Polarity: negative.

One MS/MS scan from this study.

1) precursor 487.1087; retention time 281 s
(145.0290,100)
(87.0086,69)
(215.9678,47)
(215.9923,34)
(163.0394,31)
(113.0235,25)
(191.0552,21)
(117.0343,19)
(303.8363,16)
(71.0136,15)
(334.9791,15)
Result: Likely formula C10H12O7 ([2M-H]-, ion C20H23O14-). Another ion of the same compound would help confirm this. Estimated probability 0.88.
Peaks:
  m/z 191.0552 C7H11O6-
  m/z 163.0394 C9H7O3-
  m/z 145.0290 C9H5O2-
  m/z 117.0343 C8H5O-
  m/z 113.0235 C5H5O3-
  m/z 87.0086 C3H3O3-
  m/z 71.0136 C3H3O2-
